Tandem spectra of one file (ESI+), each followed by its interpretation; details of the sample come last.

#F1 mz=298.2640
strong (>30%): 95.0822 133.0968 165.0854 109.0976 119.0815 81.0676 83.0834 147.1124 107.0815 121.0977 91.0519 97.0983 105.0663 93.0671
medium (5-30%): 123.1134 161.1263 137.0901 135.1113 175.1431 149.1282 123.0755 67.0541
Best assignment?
Formula: undetermined. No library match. Observed at 5.1 min.

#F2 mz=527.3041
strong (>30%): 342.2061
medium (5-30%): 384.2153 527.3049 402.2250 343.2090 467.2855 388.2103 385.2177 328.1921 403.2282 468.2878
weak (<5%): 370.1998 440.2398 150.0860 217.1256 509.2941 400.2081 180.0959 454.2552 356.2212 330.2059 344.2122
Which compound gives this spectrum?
Losses from the precursor: C2H4O2 to 467.2855. Formula: undetermined. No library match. Observed at 4.9 min.

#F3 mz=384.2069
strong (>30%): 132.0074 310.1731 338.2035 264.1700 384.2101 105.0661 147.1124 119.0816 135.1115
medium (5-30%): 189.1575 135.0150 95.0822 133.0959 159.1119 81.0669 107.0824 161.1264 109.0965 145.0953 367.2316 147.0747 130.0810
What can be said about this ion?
Losses from the precursor: CH2O2 to 338.2035. Low-mass fragments fit 135.1115 C5H15N2O2+, 133.0959 C5H13N2O2+. Formula candidates: C17H30N5O3S+, score 0.13. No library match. Observed at 5.4 min.

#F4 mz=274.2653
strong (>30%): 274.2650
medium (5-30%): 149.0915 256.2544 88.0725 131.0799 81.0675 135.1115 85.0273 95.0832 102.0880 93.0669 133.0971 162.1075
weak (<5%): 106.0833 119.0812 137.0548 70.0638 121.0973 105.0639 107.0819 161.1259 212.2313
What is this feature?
Losses from the precursor: H2O to 256.2544. Low-mass fragments fit 70.0638 C4H8N+. Formula: undetermined. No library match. Observed at 5.2 min.

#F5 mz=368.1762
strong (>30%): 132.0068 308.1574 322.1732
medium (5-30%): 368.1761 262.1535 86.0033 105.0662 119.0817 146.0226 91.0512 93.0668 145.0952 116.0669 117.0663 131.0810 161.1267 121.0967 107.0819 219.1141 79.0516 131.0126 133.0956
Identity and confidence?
Losses from the precursor: CH2O2 to 322.1732, C2H4O2 to 308.1574. Low-mass fragments fit 133.0956 C5H13N2O2+. Formula candidates: C16H26N5O3S+, score 0.17. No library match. Observed at 4.9 min.

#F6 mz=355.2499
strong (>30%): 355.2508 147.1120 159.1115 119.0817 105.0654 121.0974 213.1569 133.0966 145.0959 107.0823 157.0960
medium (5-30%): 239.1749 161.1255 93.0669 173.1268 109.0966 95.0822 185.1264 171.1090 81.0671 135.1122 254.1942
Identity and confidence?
Ion formula probably C20H35O5+. This scan alone may not settle the call. Some main peaks are unassigned, so the spectrum may be mixed. Observed at 5.2 min.

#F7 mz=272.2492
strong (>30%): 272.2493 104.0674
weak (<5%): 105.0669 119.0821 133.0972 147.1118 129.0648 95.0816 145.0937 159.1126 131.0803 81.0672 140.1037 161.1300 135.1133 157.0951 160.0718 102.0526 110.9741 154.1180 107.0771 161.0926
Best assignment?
Formula: undetermined. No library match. Observed at 5.3 min.

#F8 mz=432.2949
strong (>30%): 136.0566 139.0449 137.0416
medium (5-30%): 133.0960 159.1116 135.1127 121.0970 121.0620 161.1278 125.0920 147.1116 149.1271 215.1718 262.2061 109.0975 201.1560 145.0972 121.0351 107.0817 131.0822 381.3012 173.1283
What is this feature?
Low-mass fragments fit 149.1271 C6H17N2O2+, 147.1116 C6H15N2O2+, 133.0960 C5H13N2O2+. Formula: undetermined. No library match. Observed at 5.3 min.

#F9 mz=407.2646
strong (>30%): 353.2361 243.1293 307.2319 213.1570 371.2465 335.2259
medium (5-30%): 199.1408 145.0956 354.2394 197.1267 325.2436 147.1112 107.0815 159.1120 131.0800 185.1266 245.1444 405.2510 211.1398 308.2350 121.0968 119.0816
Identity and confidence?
Losses from the precursor: 2 H2O to 371.2465, 3 H2O to 353.2361. Low-mass fragments fit 147.1112 C6H15N2O2+, 145.0956 C6H13N2O2+, 131.0800 C5H11N2O2+. Formula: undetermined. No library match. Observed at 4.9 min.

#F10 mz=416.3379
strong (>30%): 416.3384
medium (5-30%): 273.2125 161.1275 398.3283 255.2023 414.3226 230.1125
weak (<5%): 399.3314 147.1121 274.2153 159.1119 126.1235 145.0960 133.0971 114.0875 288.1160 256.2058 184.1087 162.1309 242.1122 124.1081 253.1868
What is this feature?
Losses from the precursor: H2O to 398.3283. Low-mass fragments fit 145.0960 C6H13N2O2+. Formula: undetermined. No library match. Observed at 4.9 min.

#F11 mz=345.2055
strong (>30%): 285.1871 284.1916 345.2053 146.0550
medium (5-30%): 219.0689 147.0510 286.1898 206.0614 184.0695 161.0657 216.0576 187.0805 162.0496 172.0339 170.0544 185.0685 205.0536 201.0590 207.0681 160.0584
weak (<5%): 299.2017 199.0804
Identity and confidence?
Losses from the precursor: C2H4O2 to 285.1871. Formula: undetermined. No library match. Observed at 5.3 min.

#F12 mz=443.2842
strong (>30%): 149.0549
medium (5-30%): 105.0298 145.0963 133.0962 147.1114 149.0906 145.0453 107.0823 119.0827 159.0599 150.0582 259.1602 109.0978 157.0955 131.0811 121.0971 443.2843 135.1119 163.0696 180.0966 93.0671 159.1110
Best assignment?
Low-mass fragments fit 149.0906 C5H13N2O3+, 147.1114 C6H15N2O2+, 133.0962 C5H13N2O2+. Formula: undetermined. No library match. Observed at 5.0 min.

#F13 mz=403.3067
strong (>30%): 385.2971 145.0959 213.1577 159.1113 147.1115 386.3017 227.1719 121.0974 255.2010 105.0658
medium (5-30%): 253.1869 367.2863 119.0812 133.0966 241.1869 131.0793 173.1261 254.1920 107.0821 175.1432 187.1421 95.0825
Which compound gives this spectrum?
Losses from the precursor: H2O to 385.2971, 2 H2O to 367.2863. Low-mass fragments fit 147.1115 C6H15N2O2+, 145.0959 C6H13N2O2+. Formula candidates: C23H39N4O2+, score 0.29. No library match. Observed at 5.1 min.

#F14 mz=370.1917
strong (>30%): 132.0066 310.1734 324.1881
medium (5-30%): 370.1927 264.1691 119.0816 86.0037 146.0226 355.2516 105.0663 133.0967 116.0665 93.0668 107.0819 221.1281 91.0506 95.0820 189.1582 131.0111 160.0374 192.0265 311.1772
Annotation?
Losses from the precursor: CH2O2 to 324.1881, C2H4O2 to 310.1734. Formula: undetermined. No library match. Observed at 5.2 min.

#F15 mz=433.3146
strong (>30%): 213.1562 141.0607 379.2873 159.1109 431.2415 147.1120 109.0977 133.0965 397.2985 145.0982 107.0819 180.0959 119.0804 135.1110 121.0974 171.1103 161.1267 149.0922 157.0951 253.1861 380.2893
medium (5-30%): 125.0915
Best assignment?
Low-mass fragments fit 119.0804 C4H11N2O2+. Formula: undetermined. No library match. Observed at 5.0 min.

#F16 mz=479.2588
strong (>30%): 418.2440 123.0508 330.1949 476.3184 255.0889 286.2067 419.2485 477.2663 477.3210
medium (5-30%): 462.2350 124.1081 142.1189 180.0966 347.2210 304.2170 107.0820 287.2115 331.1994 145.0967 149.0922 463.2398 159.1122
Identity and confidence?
Losses from the precursor: NH3 to 462.2350. Formula: undetermined. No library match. Observed at 4.9 min.

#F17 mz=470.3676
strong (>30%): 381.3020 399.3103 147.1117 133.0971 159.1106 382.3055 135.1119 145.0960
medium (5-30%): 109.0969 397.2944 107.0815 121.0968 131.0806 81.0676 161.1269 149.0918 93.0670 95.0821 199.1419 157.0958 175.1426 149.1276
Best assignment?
Low-mass fragments fit 147.1117 C6H15N2O2+, 145.0960 C6H13N2O2+. Formula: undetermined. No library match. Observed at 5.3 min.

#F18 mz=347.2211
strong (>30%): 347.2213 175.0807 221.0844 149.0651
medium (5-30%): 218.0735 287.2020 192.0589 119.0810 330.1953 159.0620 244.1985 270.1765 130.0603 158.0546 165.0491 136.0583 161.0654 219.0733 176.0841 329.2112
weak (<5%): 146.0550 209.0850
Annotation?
Ion formula probably C19H32NaO4+. This ion alone may not settle the call. Some main peaks are unassigned, so the spectrum may be mixed. Observed at 5.2 min.

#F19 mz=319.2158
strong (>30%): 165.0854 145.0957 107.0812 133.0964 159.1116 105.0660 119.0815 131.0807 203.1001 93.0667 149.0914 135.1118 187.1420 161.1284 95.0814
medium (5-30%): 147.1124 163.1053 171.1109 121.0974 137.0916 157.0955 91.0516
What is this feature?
Low-mass fragments fit 145.0957 C6H13N2O2+. Formula: undetermined. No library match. Observed at 5.1 min.

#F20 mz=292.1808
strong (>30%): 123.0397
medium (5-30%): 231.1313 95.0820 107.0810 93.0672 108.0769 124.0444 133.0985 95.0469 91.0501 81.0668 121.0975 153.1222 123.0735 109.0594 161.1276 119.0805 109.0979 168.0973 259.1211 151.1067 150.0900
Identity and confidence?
Low-mass fragments fit 151.1067 C5H15N2O3+. Formula: undetermined. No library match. Observed at 5.2 min.

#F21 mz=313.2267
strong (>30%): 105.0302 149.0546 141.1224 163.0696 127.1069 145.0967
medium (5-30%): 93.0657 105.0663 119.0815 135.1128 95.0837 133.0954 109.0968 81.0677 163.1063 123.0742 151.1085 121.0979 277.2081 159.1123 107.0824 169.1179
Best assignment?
Losses from the precursor: 2 H2O to 277.2081. Formula: undetermined. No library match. Observed at 5.0 min.

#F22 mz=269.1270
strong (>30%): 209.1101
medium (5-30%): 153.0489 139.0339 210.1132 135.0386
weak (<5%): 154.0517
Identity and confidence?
Formula candidates: C16H17N2O2+, score 0.24. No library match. Observed at 5.4 min.

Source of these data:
Sample origin: Homo sapiens
Acquired on: impact
Material: feces
Method: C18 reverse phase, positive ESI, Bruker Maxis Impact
Extract: methanol-water (1:1)
Clinical group: healthy
Study: SEED Grants - - Fecal
